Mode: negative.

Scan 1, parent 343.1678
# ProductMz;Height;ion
59.014;0.11;C2H3O2-
96.960;1.00;
97.066;0.07;C6H9O-
99.081;0.05;C6H11O-
115.077;0.06;C6H11O2-
123.082;0.04;C8H11O-
125.097;0.21;C8H13O-
129.092;0.10;C7H13O2-
141.092;0.11;C8H13O2-
151.113;0.09;C10H15O- (C8H13ClO3 lost)
155.108;0.04;
171.103;0.30;C9H15O3- (C9H13ClO lost)
185.118;0.07;C10H17O3- (C8H11ClO lost)
193.123;0.09;C12H17O2- (C6H11ClO2 lost)
201.113;0.26;C10H17O4- (C8H11Cl lost)
209.118;0.06;C12H17O3- (C6H11ClO lost)
211.134;0.04;
213.113;0.04;C11H17O4- (C7H11Cl lost)
223.134;0.04;C13H19O3- (C5H9ClO lost)
225.113;0.04;
225.149;0.10;C13H21O3- (C5H7ClO lost)
227.128;0.06;
235.135;0.04;C14H19O3- (C4H9ClO lost)
243.159;0.05;
289.181;0.07;C18H25O3- (H3ClO lost)
299.202;0.04;
307.192;0.12;C18H27O4- (HCl lost)
325.202;0.06;
ID: Best ion formula, uncertain: C18H28ClO4-. (p = 0.56). CE 27.5.

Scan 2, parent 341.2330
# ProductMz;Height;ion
59.014;0.03;C2H3O2-
69.035;0.02;C4H5O-
71.014;0.02;C3H3O2-
83.050;0.02;C5H7O-
84.022;0.02;
89.025;0.01;C3H5O3-
97.066;0.10;C6H9O-
99.045;0.01;C5H7O2-
125.097;0.01;C8H13O-
136.017;0.01;
151.040;0.01;C8H7O3- (C11H26O2 lost)
165.128;0.01;C11H17O- (C8H16O4 lost)
171.103;0.05;C9H15O3- (C10H18O2 lost)
175.112;0.01;
177.128;0.01;C12H17O- (C7H16O4 lost)
183.139;0.02;C11H19O2- (C8H14O3 lost)
193.123;0.12;C12H17O2- (C7H16O3 lost)
194.127;0.01;
199.076;0.01;
211.134;0.11;C12H19O3- (C7H14O2 lost)
221.119;0.03;
225.149;0.16;C13H21O3- (C6H12O2 lost)
226.153;0.01;
239.128;0.01;
243.160;0.08;
291.196;0.02;
323.224;0.01;C19H31O4- (H2O lost)
341.233;1.00;precursor
ID: A weak lead: FA 18:2;O3 methyl ester, C19H34O5, [M-H]-. (p = 0.56). CE 27.5.

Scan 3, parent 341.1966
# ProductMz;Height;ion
59.014;0.30;C2H3O2-
70.070;0.25;
71.014;0.95;C3H3O2-
80.027;0.05;
81.034;0.10;C5H5O-
83.050;0.10;C5H7O-
84.022;0.06;
97.029;0.20;C5H5O2-
97.066;0.24;C6H9O-
109.066;0.99;C7H9O-
110.037;0.12;C6H6O2-•
113.948;0.05;
121.066;0.10;C8H9O-
135.081;0.13;C9H11O-
155.108;0.06;C9H15O2- (C9H14O4 lost)
161.096;0.05;
163.113;0.52;C11H15O- (C7H14O5 lost)
168.812;0.06;
171.102;0.14;C9H15O3- (C9H14O3 lost)
181.123;0.21;C11H17O2- (C7H12O4 lost)
199.097;0.13;
207.102;1.00;C12H15O3- (C6H14O3 lost)
209.118;0.13;
225.113;0.21;C12H17O4- (C6H12O2 lost)
ID: C18H29O6-; most likely C18H30O6 as [M-H]-. No structure assigned. (p = 0.81). CE 27.5.

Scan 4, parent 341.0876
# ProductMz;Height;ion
59.014;0.03;
71.014;0.02;
89.024;0.02;
101.024;0.01;
107.050;0.01;
134.037;0.02;
135.045;1.00;C8H7O2-
136.048;0.05;
179.035;0.39;C9H7O4- (C6H10O5 lost)
180.039;0.02;
297.098;0.01;
341.085;0.05;precursor
ID: [M-H]- of C15H18O9; probably Caffeic acid 3-glucoside, O=C(O)C=Cc1ccc(O)c(OC2OC(CO)C(O)C(O)C2O)c1 or a near isomer. Likely class: Organooxygen compounds. (p = 0.87). CE 27.5.
Ranked candidates for C15H18O9 [M-H]-: Glucocaffeic acid, O=C(O)C=Cc1ccc(OC2OC(CO)C(O)C(O)C2O)c(O)c1 (0.10) | Caffeic acid hexoside, O=C(C=Cc1ccc(O)c(O)c1)OC1OC(CO)C(O)C(O)C1O (0.10) | Caffeic acid 3-glucoside, O=C(O)C=Cc1ccc(O)c(OC2OC(CO)C(O)C(O)C2O)c1 (0.06) | something else (0.74)

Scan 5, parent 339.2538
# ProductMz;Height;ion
59.014;0.08;C2H3O2-
72.981;0.02;
99.081;0.02;C6H11O-
113.097;0.04;C7H13O-
129.092;0.05;C7H13O2-
132.904;0.02;
181.161;0.02;C12H21O- (C8H14O3 lost)
183.012;0.05;
197.153;0.02;
199.134;0.02;C11H19O3- (C9H16O lost)
202.998;0.02;
209.155;0.05;C13H21O2- (C7H14O2 lost)
221.154;0.03;
225.150;0.07;C13H21O3- (C7H14O lost)
227.165;0.05;C13H23O3- (C7H12O lost)
230.252;0.02;
239.166;0.16;C14H23O3- (C6H12O lost)
265.149;0.02;
321.244;0.13;C20H33O3- (H2O lost)
335.165;0.02;
339.254;1.00;precursor
ID: C20H35O4-; most likely C20H36O4 as [M-H]-. No structure assigned. (p = 0.97). CE 27.5.

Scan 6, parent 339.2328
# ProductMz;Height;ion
163.113;0.83;C11H15O- from *c1cc(C)cc(C(C)(C)C)c1O
164.116;0.05;
339.233;1.00;precursor
ID: [M-H]- of C23H32O2, probably 2,2`-Methylenebis(6-tert-butyl-p-cresol), Cc1cc(Cc2cc(C)cc(C(C)(C)C)c2O)c(O)c(C(C)(C)C)c1. Likely class: Benzene and substituted derivatives. (p = 0.88). CE 27.5.
Ranked candidates for C23H32O2 [M-H]-: 2,2`-Methylenebis(6-tert-butyl-p-cresol), Cc1cc(Cc2cc(C)cc(C(C)(C)C)c2O)c(O)c(C(C)(C)C)c1 (0.88) | something else (0.12)

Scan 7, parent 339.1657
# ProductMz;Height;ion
59.014;1.00;C2H3O2-
70.015;0.02;
71.014;0.04;
73.030;0.01;
85.030;0.02;
89.040;0.01;
101.024;0.04;C4H5O3-
105.035;0.04;
113.024;0.01;
133.030;0.07;C8H5O2-
149.023;0.01;
161.045;0.04;C6H9O5- (C8H18O4 lost)
176.012;0.01;
177.019;0.85;C9H5O4- (C5H22O5 lost)
178.023;0.05;
279.145;0.10;C12H23O7- (C2H4O2 lost)
ID: C14H27O9-; most likely C12H24O7 as [M+CH3COO]-. No structure assigned. (p = 0.89). CE 27.5.

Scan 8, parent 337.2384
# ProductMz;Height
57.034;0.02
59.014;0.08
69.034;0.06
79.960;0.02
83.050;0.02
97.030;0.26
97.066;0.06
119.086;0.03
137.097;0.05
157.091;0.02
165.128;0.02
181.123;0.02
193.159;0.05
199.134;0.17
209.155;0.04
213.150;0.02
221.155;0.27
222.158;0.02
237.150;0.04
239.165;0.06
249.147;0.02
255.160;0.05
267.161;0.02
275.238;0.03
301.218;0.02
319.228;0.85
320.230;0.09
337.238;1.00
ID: The ion is C20H33O4-. CE 27.5.

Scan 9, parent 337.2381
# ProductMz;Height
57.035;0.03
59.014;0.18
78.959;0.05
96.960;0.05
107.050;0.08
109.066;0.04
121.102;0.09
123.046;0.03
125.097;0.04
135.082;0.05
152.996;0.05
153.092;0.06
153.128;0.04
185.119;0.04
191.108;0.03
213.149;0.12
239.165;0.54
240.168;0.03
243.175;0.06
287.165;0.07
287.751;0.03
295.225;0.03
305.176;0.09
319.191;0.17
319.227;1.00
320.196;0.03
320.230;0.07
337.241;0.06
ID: The ion is C20H33O4-. CE 27.5.

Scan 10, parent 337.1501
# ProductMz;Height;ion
59.014;1.00;C2H3O2-
135.045;0.01;
ID: C14H25O9-; most likely C14H26O9 as [M-H]-. No structure assigned. (p = 0.84). CE 27.5.

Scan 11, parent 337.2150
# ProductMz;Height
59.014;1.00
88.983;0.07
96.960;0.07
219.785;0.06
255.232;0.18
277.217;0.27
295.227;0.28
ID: By mass alone: 59.014 C2H3O2-. Candidate ion formulas, none certain: C16H34O5P- (31% of fragment height). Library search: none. CE 27.5.

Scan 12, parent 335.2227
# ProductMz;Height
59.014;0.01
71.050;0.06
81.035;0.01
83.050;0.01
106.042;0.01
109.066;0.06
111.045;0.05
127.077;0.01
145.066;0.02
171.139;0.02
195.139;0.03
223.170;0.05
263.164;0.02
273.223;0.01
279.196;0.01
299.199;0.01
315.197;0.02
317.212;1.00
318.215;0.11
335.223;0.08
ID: The ion is C20H31O4-. CE 27.5.

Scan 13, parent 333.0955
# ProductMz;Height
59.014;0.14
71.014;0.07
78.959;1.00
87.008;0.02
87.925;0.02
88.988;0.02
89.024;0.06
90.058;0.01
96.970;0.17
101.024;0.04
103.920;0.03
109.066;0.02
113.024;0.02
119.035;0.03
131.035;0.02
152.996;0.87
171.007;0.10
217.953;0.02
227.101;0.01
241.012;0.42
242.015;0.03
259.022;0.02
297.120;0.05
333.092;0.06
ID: Candidate ion formulas, none certain: C10H22O10P- (73% of fragment height). Under C10H22O10P-: main product ions: 171.007 C3H8O6P-, 152.996 C3H6O5P-, 101.024 C4H5O3-, 96.970 H2O4P-, 89.024 C3H5O3-, 78.959 O3P-, 71.014 C3H3O2-, 59.014 C2H3O2-. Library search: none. CE 27.5.

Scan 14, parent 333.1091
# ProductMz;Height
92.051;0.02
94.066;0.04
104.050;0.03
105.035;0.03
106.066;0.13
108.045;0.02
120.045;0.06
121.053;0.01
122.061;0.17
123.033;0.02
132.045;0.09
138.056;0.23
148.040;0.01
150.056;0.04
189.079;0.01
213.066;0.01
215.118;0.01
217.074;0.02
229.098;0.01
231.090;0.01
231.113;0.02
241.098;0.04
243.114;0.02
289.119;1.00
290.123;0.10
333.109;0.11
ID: C16H17N2O6-; most likely C16H18N2O6 as [M-H]-. No structure assigned. CE 27.5.

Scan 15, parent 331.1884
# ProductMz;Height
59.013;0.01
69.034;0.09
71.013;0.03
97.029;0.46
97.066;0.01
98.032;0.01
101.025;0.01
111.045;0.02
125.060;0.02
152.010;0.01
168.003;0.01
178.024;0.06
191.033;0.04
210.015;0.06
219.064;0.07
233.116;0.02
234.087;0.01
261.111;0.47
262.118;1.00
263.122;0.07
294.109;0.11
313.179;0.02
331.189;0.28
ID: By mass alone: 97.029 C5H5O2-. Candidate ion formulas, none certain: C15H27N2O6- (57% of fragment height). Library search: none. CE 27.5.

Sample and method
Species named by the depositors: Boehmeria nivea
MS platform: Q Exactive
Study: Reference metabolome of Boehmeria nivea, several tissues, redundant spectra removed
